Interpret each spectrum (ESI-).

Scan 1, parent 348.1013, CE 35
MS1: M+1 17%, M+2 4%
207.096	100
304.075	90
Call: Tentatively Ampicillin, CC1(C)SC2C(NC(=O)C(N)c3ccccc3)C(=O)N2C1C(=O)O or a related isomer (C16H19N3O4S, [M-H]-). A better scan would help confirm this. RT = 38.6 min.
Fragment ions: m/z 304.075 C14H14N3O3S- loss of C2H4O | m/z 207.096 C11H15N2S- loss of C5H3NO4
Possible structures for C16H19N3O4S [M-H]- (probability): Ampicillin, CC1(C)SC2C(NC(=O)C(N)c3ccccc3)C(=O)N2C1C(=O)O (68%) | Penicillin T, CC1(C)SC2C(NC(=O)Cc3ccc(N)cc3)C(=O)N2C1C(=O)O (3%) | something else (29%)

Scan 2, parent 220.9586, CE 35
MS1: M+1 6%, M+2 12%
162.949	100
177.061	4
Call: The ion is C8H5Cl2O3-. The selected precursor is its M+2 isotope peak. RT = 38.5 min

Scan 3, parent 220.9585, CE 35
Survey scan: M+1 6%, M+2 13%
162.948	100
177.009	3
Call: The ion is C8H5Cl2O3-. The selected precursor is its M+2 isotope peak. RT = 38.4 min

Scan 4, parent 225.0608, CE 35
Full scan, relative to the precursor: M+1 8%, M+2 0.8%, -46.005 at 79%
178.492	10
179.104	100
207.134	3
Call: Best ion formula, uncertain: C7H13O8-. A better scan would help confirm this. Much of the strong signal is not assigned to this ion. RT = 38.4 min

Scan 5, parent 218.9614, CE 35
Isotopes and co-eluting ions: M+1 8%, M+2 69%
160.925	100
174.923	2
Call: The ion is C8H5Cl2O3-. A better scan would help confirm this. Much of the strong signal is not assigned to this ion. RT = 38.3 min

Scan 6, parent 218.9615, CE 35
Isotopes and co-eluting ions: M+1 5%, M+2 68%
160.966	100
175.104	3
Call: The ion is C8H5Cl2O3-. Much of the strong signal is not assigned to this ion. RT = 38.6 min

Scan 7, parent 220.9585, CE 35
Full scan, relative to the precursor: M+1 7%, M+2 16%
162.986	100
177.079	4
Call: Best ion formula, uncertain: C8H5Cl2O3-. The selected precursor is its M+2 isotope peak. RT = 38.4 min

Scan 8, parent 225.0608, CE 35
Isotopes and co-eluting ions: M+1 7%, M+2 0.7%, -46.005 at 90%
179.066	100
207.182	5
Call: Best ion formula, uncertain: C7H13O8-. A better scan would help confirm this. Much of the strong signal is not assigned to this ion. RT = 38.3 min

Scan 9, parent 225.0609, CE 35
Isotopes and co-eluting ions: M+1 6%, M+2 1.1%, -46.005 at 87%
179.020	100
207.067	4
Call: Best ion formula, uncertain: C7H13O8-. A better scan would help confirm this. RT = 38.3 min.
Fragment ions: m/z 179.020 C5H7O7- loss of C2H6O

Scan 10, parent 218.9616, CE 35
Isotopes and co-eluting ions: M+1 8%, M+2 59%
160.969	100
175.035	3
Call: Best ion formula, uncertain: C8H5Cl2O3-. Much of the strong signal is not assigned to this ion. RT = 38.5 min

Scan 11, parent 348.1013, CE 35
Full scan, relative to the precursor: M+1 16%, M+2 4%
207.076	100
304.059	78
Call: Tentatively Ampicillin, CC1(C)SC2C(NC(=O)C(N)c3ccccc3)C(=O)N2C1C(=O)O or a related isomer (C16H19N3O4S, [M-H]-). A better scan would help confirm this. RT = 38.4 min.
Fragment ions: m/z 207.076 C10H11N2O3- loss of C6H7NOS
Possible structures for C16H19N3O4S [M-H]- (probability): Ampicillin, CC1(C)SC2C(NC(=O)C(N)c3ccccc3)C(=O)N2C1C(=O)O (68%) | Penicillin T, CC1(C)SC2C(NC(=O)Cc3ccc(N)cc3)C(=O)N2C1C(=O)O (3%) | something else (29%)

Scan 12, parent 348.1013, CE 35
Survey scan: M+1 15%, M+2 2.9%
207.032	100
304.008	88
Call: Tentatively Ampicillin, CC1(C)SC2C(NC(=O)C(N)c3ccccc3)C(=O)N2C1C(=O)O or a related isomer (C16H19N3O4S, [M-H]-). A better scan would help confirm this. RT = 38.5 min.
Possible structures for C16H19N3O4S [M-H]- (probability): Ampicillin, CC1(C)SC2C(NC(=O)C(N)c3ccccc3)C(=O)N2C1C(=O)O (68%) | Penicillin T, CC1(C)SC2C(NC(=O)Cc3ccc(N)cc3)C(=O)N2C1C(=O)O (3%) | something else (29%)

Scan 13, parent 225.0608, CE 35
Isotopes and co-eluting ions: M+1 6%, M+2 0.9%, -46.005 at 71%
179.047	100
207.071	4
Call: Best ion formula, uncertain: C7H13O8-. A better scan would help confirm this. Much of the strong signal is not assigned to this ion. RT = 38.4 min

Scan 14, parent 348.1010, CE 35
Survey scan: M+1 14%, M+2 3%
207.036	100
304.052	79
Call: Tentatively Ampicillin, CC1(C)SC2C(NC(=O)C(N)c3ccccc3)C(=O)N2C1C(=O)O or a related isomer (C16H19N3O4S, [M-H]-). A better scan would help confirm this. RT = 38.3 min.
Possible structures for C16H19N3O4S [M-H]- (probability): Ampicillin, CC1(C)SC2C(NC(=O)C(N)c3ccccc3)C(=O)N2C1C(=O)O (56%) | CC1(C)SC2CN(NC(=O)Cc3ccccc3)C(=O)N2C1C(=O)O (6%) | Penicillin T, CC1(C)SC2C(NC(=O)Cc3ccc(N)cc3)C(=O)N2C1C(=O)O (6%) | cephradine, CC1=C(C(=O)O)N2C(=O)C(NC(=O)C(N)C3=CCC=CC3)C2SC1 (4%) | something else (28%)

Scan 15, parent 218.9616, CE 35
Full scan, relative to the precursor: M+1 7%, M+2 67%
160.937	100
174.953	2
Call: Best ion formula, uncertain: C8H5Cl2O3-. Much of the strong signal is not assigned to this ion. RT = 38.5 min

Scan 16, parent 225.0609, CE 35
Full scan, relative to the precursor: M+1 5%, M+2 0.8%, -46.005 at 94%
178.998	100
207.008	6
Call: Best ion formula, uncertain: C7H13O8-. A better scan would help confirm this. Much of the strong signal is not assigned to this ion. RT = 38.4 min

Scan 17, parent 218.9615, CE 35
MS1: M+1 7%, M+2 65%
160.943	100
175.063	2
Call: The ion is C8H5Cl2O3-. A better scan would help confirm this. Much of the strong signal is not assigned to this ion. RT = 38.4 min

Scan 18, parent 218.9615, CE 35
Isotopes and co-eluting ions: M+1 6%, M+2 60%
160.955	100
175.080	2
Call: The ion is C8H5Cl2O3-. RT = 38.4 min.
Fragment ions: m/z 160.955 C6H3Cl2O- loss of C2H2O2

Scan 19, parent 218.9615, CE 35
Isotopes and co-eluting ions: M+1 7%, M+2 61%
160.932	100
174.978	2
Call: Best ion formula, uncertain: C8H5Cl2O3-. Much of the strong signal is not assigned to this ion. RT = 38.3 min

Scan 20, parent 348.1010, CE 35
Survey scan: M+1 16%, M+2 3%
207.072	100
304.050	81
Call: Tentatively Ampicillin, CC1(C)SC2C(NC(=O)C(N)c3ccccc3)C(=O)N2C1C(=O)O or a related isomer (C16H19N3O4S, [M-H]-). A better scan would help confirm this. RT = 38.3 min.
Possible structures for C16H19N3O4S [M-H]- (probability): Ampicillin, CC1(C)SC2C(NC(=O)C(N)c3ccccc3)C(=O)N2C1C(=O)O (68%) | Penicillin T, CC1(C)SC2C(NC(=O)Cc3ccc(N)cc3)C(=O)N2C1C(=O)O (3%) | something else (29%)

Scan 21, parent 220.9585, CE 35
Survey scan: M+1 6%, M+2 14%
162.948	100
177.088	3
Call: The ion is C8H5Cl2O3-. The selected precursor is its M+2 isotope peak. RT = 38.3 min

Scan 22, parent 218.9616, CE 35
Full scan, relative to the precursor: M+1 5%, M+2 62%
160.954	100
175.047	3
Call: Best ion formula, uncertain: C8H5Cl2O3-. Much of the strong signal is not assigned to this ion. RT = 38.4 min

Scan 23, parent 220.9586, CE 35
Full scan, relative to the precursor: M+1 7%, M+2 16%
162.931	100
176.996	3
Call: Best ion formula, uncertain: C8H5Cl2O3-. The selected precursor is its M+2 isotope peak. RT = 38.5 min

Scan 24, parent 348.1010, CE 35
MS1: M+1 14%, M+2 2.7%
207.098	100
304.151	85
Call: Tentatively Ampicillin, CC1(C)SC2C(NC(=O)C(N)c3ccccc3)C(=O)N2C1C(=O)O or a related isomer (C16H19N3O4S, [M-H]-). A better scan would help confirm this. RT = 38.4 min.
Fragment ions: m/z 207.098 C11H15N2S- loss of C5H3NO4
Possible structures for C16H19N3O4S [M-H]- (probability): Ampicillin, CC1(C)SC2C(NC(=O)C(N)c3ccccc3)C(=O)N2C1C(=O)O (68%) | Penicillin T, CC1(C)SC2C(NC(=O)Cc3ccc(N)cc3)C(=O)N2C1C(=O)O (3%) | something else (29%)

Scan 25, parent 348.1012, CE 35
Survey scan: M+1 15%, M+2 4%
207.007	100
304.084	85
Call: Tentatively Ampicillin, CC1(C)SC2C(NC(=O)C(N)c3ccccc3)C(=O)N2C1C(=O)O or a related isomer (C16H19N3O4S, [M-H]-). A better scan would help confirm this. RT = 38.4 min.
Possible structures for C16H19N3O4S [M-H]- (probability): Ampicillin, CC1(C)SC2C(NC(=O)C(N)c3ccccc3)C(=O)N2C1C(=O)O (68%) | Penicillin T, CC1(C)SC2C(NC(=O)Cc3ccc(N)cc3)C(=O)N2C1C(=O)O (3%) | something else (29%)

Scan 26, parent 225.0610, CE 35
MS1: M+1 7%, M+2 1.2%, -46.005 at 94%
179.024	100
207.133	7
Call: Best ion formula, uncertain: C7H13O8-. A better scan would help confirm this. Much of the strong signal is not assigned to this ion. RT = 38.4 min

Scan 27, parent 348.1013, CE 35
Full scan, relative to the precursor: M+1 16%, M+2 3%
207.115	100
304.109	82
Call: Tentatively Ampicillin, CC1(C)SC2C(NC(=O)C(N)c3ccccc3)C(=O)N2C1C(=O)O or a related isomer (C16H19N3O4S, [M-H]-). A better scan would help confirm this. RT = 38.5 min.
Fragment ions: m/z 207.115 C11H15N2O2- loss of C5H3NO2S
Possible structures for C16H19N3O4S [M-H]- (probability): Ampicillin, CC1(C)SC2C(NC(=O)C(N)c3ccccc3)C(=O)N2C1C(=O)O (68%) | Penicillin T, CC1(C)SC2C(NC(=O)Cc3ccc(N)cc3)C(=O)N2C1C(=O)O (3%) | something else (29%)

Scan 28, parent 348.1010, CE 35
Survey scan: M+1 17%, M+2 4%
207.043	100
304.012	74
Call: Tentatively Ampicillin, CC1(C)SC2C(NC(=O)C(N)c3ccccc3)C(=O)N2C1C(=O)O or a related isomer (C16H19N3O4S, [M-H]-). A better scan would help confirm this. RT = 38.3 min.
Possible structures for C16H19N3O4S [M-H]- (probability): Ampicillin, CC1(C)SC2C(NC(=O)C(N)c3ccccc3)C(=O)N2C1C(=O)O (68%) | Penicillin T, CC1(C)SC2C(NC(=O)Cc3ccc(N)cc3)C(=O)N2C1C(=O)O (3%) | something else (29%)

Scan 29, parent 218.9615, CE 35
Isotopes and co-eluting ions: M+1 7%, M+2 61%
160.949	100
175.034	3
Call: Best ion formula, uncertain: C8H5Cl2O3-. Much of the strong signal is not assigned to this ion. RT = 38.5 min

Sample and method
Listed for the study as a whole: Jatropha curcas, blank sample
MS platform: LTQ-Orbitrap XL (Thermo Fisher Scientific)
Run details: isolate: KDRI2022_SE15_JC0002; tissue: fruit; dev stage: stage 2; organism: Jatropha curcas
Study: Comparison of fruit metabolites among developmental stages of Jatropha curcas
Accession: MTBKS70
